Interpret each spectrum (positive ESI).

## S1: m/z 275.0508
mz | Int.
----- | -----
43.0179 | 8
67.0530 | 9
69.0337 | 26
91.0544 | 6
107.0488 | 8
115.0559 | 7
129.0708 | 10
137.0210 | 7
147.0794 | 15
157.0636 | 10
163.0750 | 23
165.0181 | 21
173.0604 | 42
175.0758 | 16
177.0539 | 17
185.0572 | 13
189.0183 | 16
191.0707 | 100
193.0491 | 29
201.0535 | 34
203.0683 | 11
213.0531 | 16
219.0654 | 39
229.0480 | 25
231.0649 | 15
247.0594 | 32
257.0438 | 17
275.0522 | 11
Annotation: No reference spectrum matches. Tentative formulas, best first: C12H12NaO6+ (86% of fragment height). Low-mass fragments fit 91.0544 C7H7+, 69.0337 C4H5O+, 43.0179 C2H3O+. Elutes at 195 s.

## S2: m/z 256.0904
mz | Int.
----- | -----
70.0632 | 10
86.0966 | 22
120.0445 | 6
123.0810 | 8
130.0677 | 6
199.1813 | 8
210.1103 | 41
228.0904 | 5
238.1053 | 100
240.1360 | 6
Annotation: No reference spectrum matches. Formula: undetermined. Elutes at 192 s.

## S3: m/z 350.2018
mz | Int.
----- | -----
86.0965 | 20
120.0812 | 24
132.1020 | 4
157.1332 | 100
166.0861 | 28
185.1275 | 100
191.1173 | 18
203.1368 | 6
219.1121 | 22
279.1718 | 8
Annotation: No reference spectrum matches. Formula: undetermined. Low-mass fragments fit 120.0812 C8H10N+, 86.0965 C5H12N+. Commonly read as 120.0812 (phenylalanine immonium), 86.0965 (leucine or isoleucine immonium), though other structures fit. Elutes at 193 s.

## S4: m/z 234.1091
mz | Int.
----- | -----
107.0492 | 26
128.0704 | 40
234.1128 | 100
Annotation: C13H16NO3+; most likely C13H15NO3 as [M+H]+. No structure assigned. Elutes at 190 s.
Peak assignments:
  107.0492 C7H7O+
  128.0704 C6H10NO2+
  234.1128 precursor

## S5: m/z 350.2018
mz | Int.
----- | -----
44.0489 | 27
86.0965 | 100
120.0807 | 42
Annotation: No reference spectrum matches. Formula: undetermined. Low-mass fragments fit 120.0807 C8H10N+, 86.0965 C5H12N+, 44.0489 C2H6N+. Commonly read as 120.0807 (phenylalanine immonium), 86.0965 (leucine or isoleucine immonium), though other structures fit. Elutes at 194 s.

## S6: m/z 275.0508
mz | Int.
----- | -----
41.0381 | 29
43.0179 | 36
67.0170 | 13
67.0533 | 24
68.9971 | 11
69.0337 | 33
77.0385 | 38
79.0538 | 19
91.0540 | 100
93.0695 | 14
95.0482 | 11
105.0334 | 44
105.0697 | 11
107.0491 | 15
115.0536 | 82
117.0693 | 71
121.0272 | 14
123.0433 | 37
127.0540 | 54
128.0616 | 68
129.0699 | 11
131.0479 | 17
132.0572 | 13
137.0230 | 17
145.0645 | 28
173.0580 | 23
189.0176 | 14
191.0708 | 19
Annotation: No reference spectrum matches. Tentative formulas, best first: C12H12NaO6+ (100% of fragment height). Low-mass fragments fit 117.0693 C9H9+, 115.0536 C9H7+, 105.0697 C8H9+, 93.0695 C7H9+, 91.0540 C7H7+, 79.0538 C6H7+, 77.0385 C6H5+, 43.0179 C2H3O+, 41.0381 C3H5+. Commonly read as 91.0540 (benzyl or tropylium), though other structures fit. Elutes at 195 s.

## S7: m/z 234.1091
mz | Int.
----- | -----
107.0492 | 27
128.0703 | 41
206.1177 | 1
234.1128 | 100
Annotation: C13H16NO3+; most likely C13H15NO3 as [M+H]+. No structure assigned. Elutes at 192 s.
Peak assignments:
  107.0492 C7H7O+
  128.0703 C6H10NO2+
  234.1128 precursor

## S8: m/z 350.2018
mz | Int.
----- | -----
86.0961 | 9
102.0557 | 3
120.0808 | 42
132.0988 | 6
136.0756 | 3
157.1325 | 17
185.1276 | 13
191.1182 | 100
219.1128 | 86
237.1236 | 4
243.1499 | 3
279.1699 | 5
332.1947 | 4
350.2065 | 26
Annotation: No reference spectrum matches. Formula: undetermined. Low-mass fragments fit 120.0808 C8H10N+, 86.0961 C5H12N+. Commonly read as 120.0808 (phenylalanine immonium), though other structures fit. Elutes at 190 s.

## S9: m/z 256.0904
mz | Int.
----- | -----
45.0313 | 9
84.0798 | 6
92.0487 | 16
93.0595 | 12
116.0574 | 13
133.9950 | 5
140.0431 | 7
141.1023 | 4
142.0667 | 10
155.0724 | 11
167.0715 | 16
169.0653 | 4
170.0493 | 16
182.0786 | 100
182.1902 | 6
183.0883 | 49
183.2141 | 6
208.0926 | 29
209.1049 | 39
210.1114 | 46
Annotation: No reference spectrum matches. Formula: undetermined. Low-mass fragments fit 92.0487 C6H6N+, 84.0798 C5H10N+. Elutes at 191 s.

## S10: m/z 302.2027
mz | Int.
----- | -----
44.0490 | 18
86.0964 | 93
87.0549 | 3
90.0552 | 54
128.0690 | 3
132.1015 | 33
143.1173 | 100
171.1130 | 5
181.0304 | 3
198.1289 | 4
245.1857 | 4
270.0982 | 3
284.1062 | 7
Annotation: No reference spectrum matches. Formula: undetermined. Low-mass fragments fit 90.0552 C3H8NO2+, 86.0964 C5H12N+, 44.0490 C2H6N+. Commonly read as 86.0964 (leucine or isoleucine immonium), though other structures fit. Elutes at 193 s.

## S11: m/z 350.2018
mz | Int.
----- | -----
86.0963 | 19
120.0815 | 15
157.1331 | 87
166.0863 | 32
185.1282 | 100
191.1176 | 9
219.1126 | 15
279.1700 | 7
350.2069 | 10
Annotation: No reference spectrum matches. Formula: undetermined. Low-mass fragments fit 120.0815 C8H10N+, 86.0963 C5H12N+. Commonly read as 86.0963 (leucine or isoleucine immonium), though other structures fit. Elutes at 194 s.

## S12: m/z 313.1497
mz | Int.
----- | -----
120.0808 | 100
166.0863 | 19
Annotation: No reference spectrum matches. Tentative formulas, best first: C13H21N4O5+ (73% of fragment height). Low-mass fragments fit 120.0808 C8H10N+. Commonly read as 120.0808 (phenylalanine immonium), though other structures fit. Elutes at 192 s.

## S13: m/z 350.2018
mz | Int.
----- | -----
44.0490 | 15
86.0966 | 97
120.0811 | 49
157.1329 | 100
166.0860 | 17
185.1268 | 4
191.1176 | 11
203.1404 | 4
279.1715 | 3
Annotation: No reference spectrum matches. Formula: undetermined. Low-mass fragments fit 120.0811 C8H10N+, 86.0966 C5H12N+, 44.0490 C2H6N+. Commonly read as 120.0811 (phenylalanine immonium), 86.0966 (leucine or isoleucine immonium), though other structures fit. Elutes at 193 s.

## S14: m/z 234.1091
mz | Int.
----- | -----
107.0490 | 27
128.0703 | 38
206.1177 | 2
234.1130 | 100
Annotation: C13H16NO3+; most likely C13H15NO3 as [M+H]+. No structure assigned. Elutes at 194 s.
Peak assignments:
  107.0490 C7H7O+
  128.0703 C6H10NO2+
  206.1177 C12H16NO2+
  234.1130 precursor

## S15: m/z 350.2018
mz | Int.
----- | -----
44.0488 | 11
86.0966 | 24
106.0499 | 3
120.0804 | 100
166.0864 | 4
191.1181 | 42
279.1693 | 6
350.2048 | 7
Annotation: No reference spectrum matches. Formula: undetermined. Low-mass fragments fit 120.0804 C8H10N+, 86.0966 C5H12N+, 44.0488 C2H6N+. Commonly read as 120.0804 (phenylalanine immonium), 86.0966 (leucine or isoleucine immonium), though other structures fit. Elutes at 190 s.

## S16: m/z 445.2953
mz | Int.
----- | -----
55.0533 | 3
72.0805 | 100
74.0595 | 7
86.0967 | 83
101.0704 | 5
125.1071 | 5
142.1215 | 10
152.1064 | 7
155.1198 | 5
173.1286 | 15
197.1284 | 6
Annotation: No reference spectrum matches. Formula: undetermined. Low-mass fragments fit 125.1071 C7H13N2+, 101.0704 C4H9N2O+, 86.0967 C5H12N+, 74.0595 C3H8NO+, 72.0805 C4H10N+. Commonly read as 86.0967 (leucine or isoleucine immonium), though other structures fit. Elutes at 189 s.

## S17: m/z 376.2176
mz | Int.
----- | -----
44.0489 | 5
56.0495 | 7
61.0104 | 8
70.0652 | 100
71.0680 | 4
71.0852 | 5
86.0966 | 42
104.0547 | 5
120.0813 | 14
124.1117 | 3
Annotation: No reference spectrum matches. Formula: undetermined. Low-mass fragments fit 120.0813 C8H10N+, 86.0966 C5H12N+, 70.0652 C4H8N+, 56.0495 C3H6N+. Commonly read as 86.0966 (leucine or isoleucine immonium), 70.0652 (proline immonium), though other structures fit. Elutes at 193 s.

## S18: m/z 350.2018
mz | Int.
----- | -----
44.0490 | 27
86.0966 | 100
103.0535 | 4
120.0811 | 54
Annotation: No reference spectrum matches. Formula: undetermined. Low-mass fragments fit 120.0811 C8H10N+, 86.0966 C5H12N+, 44.0490 C2H6N+. Commonly read as 120.0811 (phenylalanine immonium), 86.0966 (leucine or isoleucine immonium), though other structures fit. Elutes at 193 s.

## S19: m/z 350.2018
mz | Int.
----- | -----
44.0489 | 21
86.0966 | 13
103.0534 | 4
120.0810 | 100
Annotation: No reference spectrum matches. Formula: undetermined. Low-mass fragments fit 120.0810 C8H10N+, 86.0966 C5H12N+, 44.0489 C2H6N+. Commonly read as 120.0810 (phenylalanine immonium), though other structures fit. Elutes at 190 s.

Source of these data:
Species: Penicillium atrosanguineum
Acquired on: 6545 Q-TOF LC/MS
Preparation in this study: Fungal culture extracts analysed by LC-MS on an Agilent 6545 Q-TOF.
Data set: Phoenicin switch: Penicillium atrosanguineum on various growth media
